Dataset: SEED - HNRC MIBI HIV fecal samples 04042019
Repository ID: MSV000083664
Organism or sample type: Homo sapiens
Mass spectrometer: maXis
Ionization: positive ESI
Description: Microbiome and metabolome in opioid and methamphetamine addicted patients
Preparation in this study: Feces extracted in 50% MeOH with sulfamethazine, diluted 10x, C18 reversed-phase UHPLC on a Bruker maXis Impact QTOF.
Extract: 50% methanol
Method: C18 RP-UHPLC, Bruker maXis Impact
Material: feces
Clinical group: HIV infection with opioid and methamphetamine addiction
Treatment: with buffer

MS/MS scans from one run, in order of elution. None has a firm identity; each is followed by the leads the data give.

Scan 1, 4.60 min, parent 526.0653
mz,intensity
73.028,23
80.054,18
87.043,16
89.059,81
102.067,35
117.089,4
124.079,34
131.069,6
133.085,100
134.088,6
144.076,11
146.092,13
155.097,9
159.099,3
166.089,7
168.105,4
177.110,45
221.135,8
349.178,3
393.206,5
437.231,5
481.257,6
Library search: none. No formula scored well. Low-mass fragments fit 144.076 C5H10N3O2+, 89.059 C4H9O2+, 87.043 C4H7O2+, 73.028 C3H5O2+. Possible markers: 89.059 (polyethylene glycol unit).

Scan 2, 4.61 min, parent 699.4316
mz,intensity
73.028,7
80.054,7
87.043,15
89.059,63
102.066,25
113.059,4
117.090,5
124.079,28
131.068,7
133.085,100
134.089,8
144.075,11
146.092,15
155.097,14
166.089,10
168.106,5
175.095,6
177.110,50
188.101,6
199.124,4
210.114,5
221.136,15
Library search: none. No formula scored well. Low-mass fragments fit 144.075 C5H10N3O2+, 89.059 C4H9O2+, 87.043 C4H7O2+, 73.028 C3H5O2+. Possible markers: 89.059 (polyethylene glycol unit).

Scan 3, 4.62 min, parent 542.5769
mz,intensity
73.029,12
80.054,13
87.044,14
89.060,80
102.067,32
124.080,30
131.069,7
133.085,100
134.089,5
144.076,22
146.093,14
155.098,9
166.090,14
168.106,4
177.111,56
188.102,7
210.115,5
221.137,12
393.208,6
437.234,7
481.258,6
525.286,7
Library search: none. No formula scored well. Low-mass fragments fit 89.060 C4H9O2+, 87.044 C4H7O2+, 73.029 C3H5O2+. Possible markers: 89.060 (polyethylene glycol unit).

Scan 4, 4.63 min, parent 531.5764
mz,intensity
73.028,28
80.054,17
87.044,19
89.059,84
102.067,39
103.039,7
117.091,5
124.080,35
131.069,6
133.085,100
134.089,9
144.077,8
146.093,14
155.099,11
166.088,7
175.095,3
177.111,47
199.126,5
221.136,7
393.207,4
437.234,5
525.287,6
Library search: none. No formula scored well. Low-mass fragments fit 103.039 C4H7O3+, 89.059 C4H9O2+, 87.044 C4H7O2+, 73.028 C3H5O2+. Possible markers: 89.059 (polyethylene glycol unit).

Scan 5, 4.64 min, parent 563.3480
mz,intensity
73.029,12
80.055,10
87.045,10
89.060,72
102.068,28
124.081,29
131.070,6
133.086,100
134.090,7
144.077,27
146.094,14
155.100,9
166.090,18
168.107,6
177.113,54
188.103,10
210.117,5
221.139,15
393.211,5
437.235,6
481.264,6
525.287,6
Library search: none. No formula scored well. Low-mass fragments fit 89.060 C4H9O2+, 87.045 C4H7O2+, 73.029 C3H5O2+. Possible markers: 89.060 (polyethylene glycol unit).

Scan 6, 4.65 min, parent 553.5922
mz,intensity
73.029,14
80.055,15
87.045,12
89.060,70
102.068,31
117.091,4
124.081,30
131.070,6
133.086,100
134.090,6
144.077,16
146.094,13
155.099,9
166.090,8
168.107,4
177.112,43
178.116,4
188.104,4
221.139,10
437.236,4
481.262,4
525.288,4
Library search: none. No formula scored well. Low-mass fragments fit 89.060 C4H9O2+, 87.045 C4H7O2+, 73.029 C3H5O2+. Possible markers: 89.060 (polyethylene glycol unit).

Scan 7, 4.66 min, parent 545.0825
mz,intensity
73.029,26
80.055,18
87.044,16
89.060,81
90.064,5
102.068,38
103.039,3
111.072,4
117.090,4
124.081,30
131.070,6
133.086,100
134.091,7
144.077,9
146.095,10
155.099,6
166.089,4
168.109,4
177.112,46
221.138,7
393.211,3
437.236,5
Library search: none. No formula scored well. Low-mass fragments fit 89.060 C4H9O2+, 87.044 C4H7O2+, 73.029 C3H5O2+. Possible markers: 89.060 (polyethylene glycol unit).

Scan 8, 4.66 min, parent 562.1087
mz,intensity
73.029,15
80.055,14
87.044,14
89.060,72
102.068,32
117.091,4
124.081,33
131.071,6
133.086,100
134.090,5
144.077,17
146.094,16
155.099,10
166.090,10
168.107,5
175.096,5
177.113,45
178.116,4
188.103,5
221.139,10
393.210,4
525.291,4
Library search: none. No formula scored well. Low-mass fragments fit 89.060 C4H9O2+, 87.044 C4H7O2+, 73.029 C3H5O2+. Possible markers: 89.060 (polyethylene glycol unit).
